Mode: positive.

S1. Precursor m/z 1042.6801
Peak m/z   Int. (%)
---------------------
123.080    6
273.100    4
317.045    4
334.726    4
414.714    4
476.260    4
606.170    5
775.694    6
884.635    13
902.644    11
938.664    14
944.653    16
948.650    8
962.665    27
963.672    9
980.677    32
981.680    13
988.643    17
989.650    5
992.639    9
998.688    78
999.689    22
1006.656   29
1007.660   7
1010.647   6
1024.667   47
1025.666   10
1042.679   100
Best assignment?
Likely formula C54H95N3O16 ([M+H]+, ion C54H96N3O16+). Class: Macrolides and analogues. Retention 6.8 min.
Fragment ions: m/z 123.080 C8H11O+ | m/z 948.650 C52H90N3O12+ (C2H6O4 lost) | m/z 962.665 C53H92N3O12+ (CH4O4 lost) | m/z 980.677 C53H94N3O13+ (CH2O3 lost) | m/z 988.643 C54H90N3O13+ (3 H2O lost) | m/z 989.650 C51H93N2O16+ (C3H3N lost) | m/z 992.639 C53H90N3O14+ (CH6O2 lost) | m/z 998.688 C53H96N3O14+ (CO2 lost) | m/z 1006.656 C54H92N3O14+ (2 H2O lost) | m/z 1010.647 C53H92N3O15+ (CH4O lost) | m/z 1024.667 C54H94N3O15+ (H2O lost) | m/z 1042.679 C54H96N3O16+ precursor

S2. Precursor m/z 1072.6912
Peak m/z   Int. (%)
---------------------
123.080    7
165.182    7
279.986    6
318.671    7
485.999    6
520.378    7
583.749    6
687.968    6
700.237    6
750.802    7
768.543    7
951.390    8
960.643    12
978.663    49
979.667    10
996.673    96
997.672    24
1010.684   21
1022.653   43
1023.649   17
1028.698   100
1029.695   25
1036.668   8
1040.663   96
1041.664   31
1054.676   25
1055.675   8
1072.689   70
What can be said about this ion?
Likely formula C55H97N3O17 ([M+H]+, ion C55H98N3O17+). Class: Macrolides and analogues. Retention 6.8 min.
Fragment ions: m/z 123.080 C8H11O+ | m/z 768.543 C39H78NO13+ | m/z 960.643 C54H90NO13+ (CH8N2O4 lost) | m/z 978.663 C53H92N3O13+ (C2H6O4 lost) | m/z 996.673 C53H94N3O14+ (C2H4O3 lost) | m/z 997.672 C54H95NO15+• | m/z 1010.684 C54H96N3O14+ (CH2O3 lost) | m/z 1022.653 C54H92N3O15+ (CH6O2 lost) | m/z 1028.698 C54H98N3O15+ (CO2 lost) | m/z 1036.668 C55H94N3O15+ (2 H2O lost) | m/z 1040.663 C54H94N3O16+ (CH4O lost) | m/z 1054.676 C55H96N3O16+ (H2O lost) | m/z 1072.689 C55H98N3O17+ precursor

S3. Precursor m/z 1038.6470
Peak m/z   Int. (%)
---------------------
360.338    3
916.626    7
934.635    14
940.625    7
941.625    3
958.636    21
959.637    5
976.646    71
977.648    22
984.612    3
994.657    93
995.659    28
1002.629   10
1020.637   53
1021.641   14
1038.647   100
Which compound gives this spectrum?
Precursor loses H2O to 1020.637, 2 H2O to 1002.629, CO2 to 994.657. Retention 6.8 min.

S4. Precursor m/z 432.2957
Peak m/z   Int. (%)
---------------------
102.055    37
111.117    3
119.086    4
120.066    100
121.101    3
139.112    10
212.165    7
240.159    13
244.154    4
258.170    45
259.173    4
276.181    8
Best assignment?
Likely CCC(C)CCC(O)CC(=O)OC(CCCCC(C)C)CC(=O)NC(CO)C(=O)O or a close isomer (C22H41NO7, [M+H]+). Class: Carboxylic acids and derivatives. Retention 6.9 min.
Fragment ions: m/z 102.055 C4H8NO2+ | m/z 120.066 C4H10NO3+ | m/z 139.112 C9H15O+ | m/z 212.165 C12H22NO2+ | m/z 240.159 C13H22NO3+ (C9H20O4 lost) | m/z 258.170 C13H24NO4+ (C9H18O3 lost) | m/z 276.181 C13H26NO5+ (C9H16O2 lost)

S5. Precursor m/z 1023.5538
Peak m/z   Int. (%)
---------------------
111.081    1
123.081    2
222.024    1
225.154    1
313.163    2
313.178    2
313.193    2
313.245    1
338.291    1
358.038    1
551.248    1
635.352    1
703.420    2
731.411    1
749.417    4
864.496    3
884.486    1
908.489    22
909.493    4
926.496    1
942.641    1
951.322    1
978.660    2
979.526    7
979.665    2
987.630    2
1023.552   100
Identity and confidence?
Likely formula C53H76N8O11 ([M+Na]+, ion C53H76N8NaO11+). Class: Peptidomimetics. This ion alone may not settle the call. Retention 7.0 min.
Fragment ions: m/z 111.081 C7H11O+ | m/z 123.081 C8H11O+ | m/z 1023.552 C53H76N8NaO11+ precursor

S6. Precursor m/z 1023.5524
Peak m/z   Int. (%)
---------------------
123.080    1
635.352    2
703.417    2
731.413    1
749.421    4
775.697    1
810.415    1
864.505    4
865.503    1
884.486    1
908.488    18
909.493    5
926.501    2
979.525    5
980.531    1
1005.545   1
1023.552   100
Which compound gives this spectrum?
Likely formula C53H76N8O11 ([M+Na]+, ion C53H76N8NaO11+). Class: Peptidomimetics. This ion alone may not settle the call. Retention 7.1 min.
Fragment ions: m/z 123.080 C8H11O+ | m/z 1005.545 C53H74N8NaO10+ (H2O lost) | m/z 1023.552 C53H76N8NaO11+ precursor

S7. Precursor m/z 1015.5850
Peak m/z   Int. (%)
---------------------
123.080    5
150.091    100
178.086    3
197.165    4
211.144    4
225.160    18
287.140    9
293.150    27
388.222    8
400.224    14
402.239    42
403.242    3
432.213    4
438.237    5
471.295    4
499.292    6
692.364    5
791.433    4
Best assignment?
Low-mass fragments fit 150.091 C9H12NO+, 123.080 C8H11O+. Retention 7.2 min.

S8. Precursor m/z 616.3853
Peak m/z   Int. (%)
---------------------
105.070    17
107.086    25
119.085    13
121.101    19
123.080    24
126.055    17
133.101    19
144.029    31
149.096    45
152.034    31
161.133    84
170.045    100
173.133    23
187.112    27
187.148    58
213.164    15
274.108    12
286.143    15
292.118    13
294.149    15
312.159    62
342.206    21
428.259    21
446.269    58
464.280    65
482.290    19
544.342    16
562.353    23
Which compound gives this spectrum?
Likely formula C35H53NO8 ([M+H]+, ion C35H54NO8+). Retention 7.4 min.
Fragment ions: m/z 105.070 C8H9+ | m/z 107.086 C8H11+ | m/z 119.085 C9H11+ | m/z 121.101 C9H13+ | m/z 123.080 C8H11O+ | m/z 126.055 C6H8NO2+ | m/z 133.101 C10H13+ | m/z 144.029 C5H6NO4+ | m/z 149.096 C10H13O+ | m/z 152.034 C7H6NO3+ | m/z 161.133 C12H17+ | m/z 170.045 C7H8NO4+ | m/z 173.133 C13H17+ | m/z 187.112 C13H15O+ | m/z 187.148 C14H19+ | m/z 213.164 C16H21+ | m/z 274.108 C15H16NO4+ | m/z 286.143 C17H20NO3+ | m/z 292.118 C15H18NO5+ | m/z 294.149 C19H20NO2+ | m/z 312.159 C19H22NO3+ | m/z 342.206 C21H28NO3+ | m/z 482.290 C29H40NO5+ (C6H14O3 lost) | m/z 544.342 C35H46NO4+ (H8O4 lost) | m/z 562.353 C35H48NO5+ (3 H2O lost)

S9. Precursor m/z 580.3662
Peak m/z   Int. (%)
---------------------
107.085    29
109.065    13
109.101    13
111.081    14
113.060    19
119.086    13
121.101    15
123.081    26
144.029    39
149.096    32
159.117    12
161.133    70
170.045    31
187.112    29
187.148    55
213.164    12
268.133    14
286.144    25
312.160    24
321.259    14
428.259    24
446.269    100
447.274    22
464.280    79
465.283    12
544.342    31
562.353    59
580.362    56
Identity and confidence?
Tentative composition C35H50NO6+. This ion alone may not settle the call. Retention 7.4 min.
Fragment ions: m/z 107.085 C8H11+ | m/z 109.065 C7H9O+ | m/z 109.101 C8H13+ | m/z 111.081 C7H11O+ | m/z 113.060 C6H9O2+ | m/z 119.086 C9H11+ | m/z 121.101 C9H13+ | m/z 123.081 C8H11O+ | m/z 144.029 C5H6NO4+ | m/z 149.096 C10H13O+ | m/z 159.117 C12H15+ | m/z 161.133 C12H17+ | m/z 170.045 C7H8NO4+ | m/z 187.112 C13H15O+ | m/z 187.148 C14H19+ | m/z 213.164 C16H21+ | m/z 268.133 C17H18NO2+ | m/z 286.144 C17H20NO3+ | m/z 312.160 C19H22NO3+ | m/z 321.259 C24H33+ | m/z 446.269 C29H36NO3+ (C6H14O3 lost) | m/z 464.280 C29H38NO4+ (C6H12O2 lost) | m/z 544.342 C35H46NO4+ (2 H2O lost) | m/z 562.353 C35H48NO5+ (H2O lost) | m/z 580.362 C35H50NO6+ precursor

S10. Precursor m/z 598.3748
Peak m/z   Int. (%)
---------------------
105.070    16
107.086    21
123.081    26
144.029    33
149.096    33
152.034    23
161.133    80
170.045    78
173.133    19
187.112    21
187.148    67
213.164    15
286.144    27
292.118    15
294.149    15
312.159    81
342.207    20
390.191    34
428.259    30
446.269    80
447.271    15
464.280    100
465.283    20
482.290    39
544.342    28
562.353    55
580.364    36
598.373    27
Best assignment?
Tentative composition C35H52NO7+. Retention 7.4 min.
Fragment ions: m/z 105.070 C8H9+ | m/z 107.086 C8H11+ | m/z 123.081 C8H11O+ | m/z 144.029 C5H6NO4+ | m/z 149.096 C10H13O+ | m/z 152.034 C7H6NO3+ | m/z 161.133 C12H17+ | m/z 170.045 C7H8NO4+ | m/z 173.133 C13H17+ | m/z 187.112 C13H15O+ | m/z 187.148 C14H19+ | m/z 213.164 C16H21+ | m/z 286.144 C17H20NO3+ | m/z 292.118 C15H18NO5+ | m/z 294.149 C19H20NO2+ | m/z 312.159 C19H22NO3+ | m/z 342.207 C21H28NO3+ | m/z 390.191 C21H28NO6+ | m/z 464.280 C29H38NO4+ (C6H14O3 lost) | m/z 482.290 C29H40NO5+ (C6H12O2 lost) | m/z 544.342 C35H46NO4+ (3 H2O lost) | m/z 562.353 C35H48NO5+ (2 H2O lost) | m/z 580.364 C35H50NO6+ (H2O lost) | m/z 598.373 C35H52NO7+ precursor

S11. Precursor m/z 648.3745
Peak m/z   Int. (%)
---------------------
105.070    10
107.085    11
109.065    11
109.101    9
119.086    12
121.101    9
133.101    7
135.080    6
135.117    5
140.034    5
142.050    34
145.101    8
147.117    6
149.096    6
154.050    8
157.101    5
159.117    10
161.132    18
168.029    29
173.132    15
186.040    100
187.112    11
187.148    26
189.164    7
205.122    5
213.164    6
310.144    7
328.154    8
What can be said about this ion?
Likely formula C35H53NO10 ([M+H]+, ion C35H54NO10+). Retention 7.5 min.
Fragment ions: m/z 105.070 C8H9+ | m/z 107.085 C8H11+ | m/z 109.065 C7H9O+ | m/z 109.101 C8H13+ | m/z 119.086 C9H11+ | m/z 121.101 C9H13+ | m/z 133.101 C10H13+ | m/z 135.080 C9H11O+ | m/z 135.117 C10H15+ | m/z 140.034 C6H6NO3+ | m/z 142.050 C6H8NO3+ | m/z 145.101 C11H13+ | m/z 147.117 C11H15+ | m/z 149.096 C10H13O+ | m/z 154.050 C7H8NO3+ | m/z 157.101 C12H13+ | m/z 159.117 C12H15+ | m/z 161.132 C12H17+ | m/z 168.029 C7H6NO4+ | m/z 173.132 C13H17+ | m/z 186.040 C7H8NO5+ | m/z 187.112 C13H15O+ | m/z 187.148 C14H19+ | m/z 189.164 C14H21+ | m/z 205.122 C13H17O2+ | m/z 213.164 C16H21+ | m/z 310.144 C19H20NO3+ | m/z 328.154 C19H22NO4+

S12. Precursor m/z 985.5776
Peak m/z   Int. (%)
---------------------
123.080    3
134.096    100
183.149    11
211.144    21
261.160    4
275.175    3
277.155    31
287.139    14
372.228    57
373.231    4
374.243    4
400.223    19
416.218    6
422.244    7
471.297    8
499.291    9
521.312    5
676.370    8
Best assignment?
Tentative composition C53H77N8O10+. This ion alone may not settle the call. Retention 7.6 min.
Fragment ions: m/z 134.096 C9H12N+ | m/z 183.149 C10H19N2O+ | m/z 211.144 C11H19N2O2+ | m/z 277.155 C15H21N2O3+ | m/z 287.139 C16H19N2O3+ | m/z 372.228 C21H30N3O3+ | m/z 422.244 C25H32N3O3+ | m/z 676.370 C37H50N5O7+

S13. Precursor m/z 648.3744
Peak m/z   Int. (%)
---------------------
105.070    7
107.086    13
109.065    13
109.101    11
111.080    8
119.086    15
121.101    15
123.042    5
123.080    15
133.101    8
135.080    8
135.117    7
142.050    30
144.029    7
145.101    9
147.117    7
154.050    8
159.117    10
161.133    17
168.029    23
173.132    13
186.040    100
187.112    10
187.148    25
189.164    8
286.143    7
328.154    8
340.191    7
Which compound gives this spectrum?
Likely formula C35H53NO10 ([M+H]+, ion C35H54NO10+). Retention 7.7 min.
Fragment ions: m/z 105.070 C8H9+ | m/z 107.086 C8H11+ | m/z 109.065 C7H9O+ | m/z 109.101 C8H13+ | m/z 111.080 C7H11O+ | m/z 119.086 C9H11+ | m/z 121.101 C9H13+ | m/z 123.080 C8H11O+ | m/z 133.101 C10H13+ | m/z 135.080 C9H11O+ | m/z 135.117 C10H15+ | m/z 142.050 C6H8NO3+ | m/z 144.029 C5H6NO4+ | m/z 145.101 C11H13+ | m/z 147.117 C11H15+ | m/z 154.050 C7H8NO3+ | m/z 159.117 C12H15+ | m/z 161.133 C12H17+ | m/z 168.029 C7H6NO4+ | m/z 173.132 C13H17+ | m/z 186.040 C7H8NO5+ | m/z 187.112 C13H15O+ | m/z 187.148 C14H19+ | m/z 189.164 C14H21+ | m/z 286.143 C17H20NO3+ | m/z 328.154 C19H22NO4+ | m/z 340.191 C21H26NO3+

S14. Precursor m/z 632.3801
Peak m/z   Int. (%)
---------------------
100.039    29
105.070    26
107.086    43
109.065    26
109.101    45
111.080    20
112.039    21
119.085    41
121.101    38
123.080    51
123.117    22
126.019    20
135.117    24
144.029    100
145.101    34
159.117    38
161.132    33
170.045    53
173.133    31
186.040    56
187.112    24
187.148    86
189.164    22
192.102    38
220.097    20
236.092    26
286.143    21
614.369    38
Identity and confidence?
Likely formula C35H53NO9 ([M+H]+, ion C35H54NO9+). Retention 7.7 min.
Fragment ions: m/z 100.039 C4H6NO2+ | m/z 105.070 C8H9+ | m/z 107.086 C8H11+ | m/z 109.065 C7H9O+ | m/z 109.101 C8H13+ | m/z 111.080 C7H11O+ | m/z 112.039 C5H6NO2+ | m/z 119.085 C9H11+ | m/z 121.101 C9H13+ | m/z 123.080 C8H11O+ | m/z 123.117 C9H15+ | m/z 126.019 C5H4NO3+ | m/z 135.117 C10H15+ | m/z 144.029 C5H6NO4+ | m/z 145.101 C11H13+ | m/z 159.117 C12H15+ | m/z 161.132 C12H17+ | m/z 170.045 C7H8NO4+ | m/z 173.133 C13H17+ | m/z 186.040 C7H8NO5+ | m/z 187.112 C13H15O+ | m/z 187.148 C14H19+ | m/z 189.164 C14H21+ | m/z 192.102 C11H14NO2+ | m/z 220.097 C12H14NO3+ | m/z 236.092 C12H14NO4+ | m/z 286.143 C17H20NO3+ | m/z 614.369 C35H52NO8+ (H2O lost)

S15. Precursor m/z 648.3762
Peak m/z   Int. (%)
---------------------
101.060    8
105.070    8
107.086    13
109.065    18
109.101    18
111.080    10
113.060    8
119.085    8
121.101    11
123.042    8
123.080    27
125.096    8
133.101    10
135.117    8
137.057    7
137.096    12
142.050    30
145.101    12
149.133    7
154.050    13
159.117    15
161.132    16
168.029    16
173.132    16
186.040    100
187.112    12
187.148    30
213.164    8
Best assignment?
Likely formula C35H53NO10 ([M+H]+, ion C35H54NO10+). Retention 7.8 min.
Fragment ions: m/z 101.060 C5H9O2+ | m/z 105.070 C8H9+ | m/z 107.086 C8H11+ | m/z 109.065 C7H9O+ | m/z 109.101 C8H13+ | m/z 111.080 C7H11O+ | m/z 113.060 C6H9O2+ | m/z 119.085 C9H11+ | m/z 121.101 C9H13+ | m/z 123.080 C8H11O+ | m/z 125.096 C8H13O+ | m/z 133.101 C10H13+ | m/z 135.117 C10H15+ | m/z 137.096 C9H13O+ | m/z 142.050 C6H8NO3+ | m/z 145.101 C11H13+ | m/z 149.133 C11H17+ | m/z 154.050 C7H8NO3+ | m/z 159.117 C12H15+ | m/z 161.132 C12H17+ | m/z 168.029 C7H6NO4+ | m/z 173.132 C13H17+ | m/z 186.040 C7H8NO5+ | m/z 187.112 C13H15O+ | m/z 187.148 C14H19+ | m/z 213.164 C16H21+

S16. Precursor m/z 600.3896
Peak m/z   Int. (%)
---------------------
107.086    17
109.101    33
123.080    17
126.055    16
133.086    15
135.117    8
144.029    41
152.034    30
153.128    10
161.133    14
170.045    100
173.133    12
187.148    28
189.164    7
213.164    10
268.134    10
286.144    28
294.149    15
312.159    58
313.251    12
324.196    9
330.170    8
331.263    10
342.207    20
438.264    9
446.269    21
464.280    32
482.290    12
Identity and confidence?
Likely formula C35H53NO7 ([M+H]+, ion C35H54NO7+). Retention 7.8 min.
Fragment ions: m/z 107.086 C8H11+ | m/z 109.101 C8H13+ | m/z 123.080 C8H11O+ | m/z 126.055 C6H8NO2+ | m/z 135.117 C10H15+ | m/z 144.029 C5H6NO4+ | m/z 152.034 C7H6NO3+ | m/z 153.128 C10H17O+ | m/z 161.133 C12H17+ | m/z 170.045 C7H8NO4+ | m/z 173.133 C13H17+ | m/z 187.148 C14H19+ | m/z 189.164 C14H21+ | m/z 213.164 C16H21+ | m/z 268.134 C17H18NO2+ | m/z 286.144 C17H20NO3+ | m/z 294.149 C19H20NO2+ | m/z 312.159 C19H22NO3+ | m/z 313.251 C22H33O+ | m/z 324.196 C21H26NO2+ | m/z 330.170 C19H24NO4+ | m/z 331.263 C22H35O2+ | m/z 342.207 C21H28NO3+ | m/z 438.264 C27H36NO4+ (C8H18O3 lost) | m/z 482.290 C29H40NO5+ (C6H14O2 lost)

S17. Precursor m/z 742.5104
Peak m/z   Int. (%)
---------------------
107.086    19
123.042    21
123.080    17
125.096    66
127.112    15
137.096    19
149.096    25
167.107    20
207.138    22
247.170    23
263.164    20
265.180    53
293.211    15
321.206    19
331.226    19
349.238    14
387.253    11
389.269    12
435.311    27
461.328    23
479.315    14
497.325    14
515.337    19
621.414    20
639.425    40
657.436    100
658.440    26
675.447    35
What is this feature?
Tentatively Nigericin, COC1CC(CC2CCC(C)C(C(C)C(=O)O)O2)OC2(OC(C)(C3CCC(C)(C4OC(C5OC(O)(CO)C(C)CC5C)CC4C)O3)CC2C)C1C (C40H68O11, [M+NH4]+). Retention 8.0 min.
Structure candidates for C40H68O11 [M+NH4]+, most likely first: Nigericin, COC1CC(CC2CCC(C)C(C(C)C(=O)O)O2)OC2(OC(C)(C3CCC(C)(C4OC(C5OC(O)(CO)C(C)CC5C)CC4C)O3)CC2C)C1C, p=0.51 | Abierixin, COC1CC(CC(O)CCC(C)C=C(C)C(=O)O)OC2(OC(C)(C3CCC(C)(C4OC(C5OC(O)(CO)C(C)CC5C)CC4C)O3)CC2C)C1C, p=0.14 | not listed, p=0.35
Fragment ions: m/z 107.086 C8H11+ | m/z 123.080 C8H11O+ | m/z 125.096 C8H13O+ | m/z 127.112 C8H15O+ | m/z 137.096 C9H13O+ | m/z 149.096 C10H13O+ | m/z 167.107 C10H15O2+ | m/z 207.138 C13H19O2+ | m/z 247.170 C16H23O2+ | m/z 263.164 C16H23O3+ | m/z 265.180 C16H25O3+ | m/z 293.211 C18H29O3+ | m/z 321.206 C19H29O4+ | m/z 331.226 C21H31O3+ | m/z 349.238 C21H33O4+ | m/z 387.253 C24H35O4+ | m/z 389.269 C24H37O4+ | m/z 435.311 C26H43O5+ | m/z 461.328 C28H45O5+ | m/z 639.425 C39H59O7+ (CH13NO4 lost) | m/z 657.436 C39H61O8+ (CH11NO3 lost) | m/z 675.447 C39H63O9+ (CH9NO2 lost)

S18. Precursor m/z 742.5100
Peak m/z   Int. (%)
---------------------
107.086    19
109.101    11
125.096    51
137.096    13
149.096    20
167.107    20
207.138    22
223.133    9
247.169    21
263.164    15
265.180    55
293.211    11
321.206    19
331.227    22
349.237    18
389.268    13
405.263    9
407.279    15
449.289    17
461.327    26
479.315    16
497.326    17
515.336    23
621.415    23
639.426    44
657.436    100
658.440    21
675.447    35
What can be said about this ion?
Tentatively Nigericin, COC1CC(CC2CCC(C)C(C(C)C(=O)O)O2)OC2(OC(C)(C3CCC(C)(C4OC(C5OC(O)(CO)C(C)CC5C)CC4C)O3)CC2C)C1C (C40H68O11, [M+NH4]+). Retention 8.1 min.
Structure candidates for C40H68O11 [M+NH4]+, most likely first: Nigericin, COC1CC(CC2CCC(C)C(C(C)C(=O)O)O2)OC2(OC(C)(C3CCC(C)(C4OC(C5OC(O)(CO)C(C)CC5C)CC4C)O3)CC2C)C1C, p=0.53 | Abierixin, COC1CC(CC(O)CCC(C)C=C(C)C(=O)O)OC2(OC(C)(C3CCC(C)(C4OC(C5OC(O)(CO)C(C)CC5C)CC4C)O3)CC2C)C1C, p=0.14 | not listed, p=0.33
Fragment ions: m/z 107.086 C8H11+ | m/z 109.101 C8H13+ | m/z 125.096 C8H13O+ | m/z 137.096 C9H13O+ | m/z 149.096 C10H13O+ | m/z 167.107 C10H15O2+ | m/z 207.138 C13H19O2+ | m/z 223.133 C13H19O3+ | m/z 247.169 C16H23O2+ | m/z 263.164 C16H23O3+ | m/z 265.180 C16H25O3+ | m/z 293.211 C18H29O3+ | m/z 321.206 C19H29O4+ | m/z 331.227 C21H31O3+ | m/z 349.237 C21H33O4+ | m/z 389.268 C24H37O4+ | m/z 405.263 C24H37O5+ | m/z 407.279 C24H39O5+ | m/z 449.289 C26H41O6+ | m/z 461.327 C28H45O5+ | m/z 639.426 C39H59O7+ (CH13NO4 lost) | m/z 657.436 C39H61O8+ (CH11NO3 lost) | m/z 675.447 C39H63O9+ (CH9NO2 lost)

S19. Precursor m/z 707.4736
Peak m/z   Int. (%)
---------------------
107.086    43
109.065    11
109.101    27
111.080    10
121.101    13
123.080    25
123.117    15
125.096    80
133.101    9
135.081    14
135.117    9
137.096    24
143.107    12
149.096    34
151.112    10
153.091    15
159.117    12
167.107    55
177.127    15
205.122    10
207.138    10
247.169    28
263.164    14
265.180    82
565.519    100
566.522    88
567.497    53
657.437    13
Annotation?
The ion is C40H67O10+. Retention 8.2 min.
Structure candidates, most likely first: Nigericin, COC1CC(CC2CCC(C)C(C(C)C(=O)O)O2)OC2(OC(C)(C3CCC(C)(C4OC(C5OC(O)(CO)C(C)CC5C)CC4C)O3)CC2C)C1C as [M+H-H2O]+, p=0.20 | COC1CC(CC2CCC(C)C(C(C)C(=O)O)O2)OC2(OC(C)(C3CCC(C)(C4OC(C5OC(C=O)C(C)CC5C)CC4C)O3)CC2C)C1C as [M+H]+, p=0.08 | Abierixin, COC1CC(CC(O)CCC(C)C=C(C)C(=O)O)OC2(OC(C)(C3CCC(C)(C4OC(C5OC(O)(CO)C(C)CC5C)CC4C)O3)CC2C)C1C as [M+H-H2O]+, p=0.06 | not listed, p=0.66
Fragment ions: m/z 107.086 C8H11+ | m/z 109.065 C7H9O+ | m/z 109.101 C8H13+ | m/z 111.080 C7H11O+ | m/z 121.101 C9H13+ | m/z 123.080 C8H11O+ | m/z 123.117 C9H15+ | m/z 125.096 C8H13O+ | m/z 133.101 C10H13+ | m/z 135.081 C9H11O+ | m/z 135.117 C10H15+ | m/z 137.096 C9H13O+ | m/z 143.107 C8H15O2+ | m/z 149.096 C10H13O+ | m/z 151.112 C10H15O+ | m/z 153.091 C9H13O2+ | m/z 159.117 C12H15+ | m/z 167.107 C10H15O2+ | m/z 177.127 C12H17O+ | m/z 205.122 C13H17O2+ | m/z 207.138 C13H19O2+ | m/z 247.169 C16H23O2+ | m/z 263.164 C16H23O3+ | m/z 265.180 C16H25O3+ | m/z 657.437 C39H61O8+ (CH6O2 lost)

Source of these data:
Source: Streptomyces sp.
Instrument: Q Exactive
Sample metadata: method: C18 reversed phase, positive mode DDA, Q Exactive; time: 14 days; medium: ISP-2 agar; material: culture extract; extract: methanol
Data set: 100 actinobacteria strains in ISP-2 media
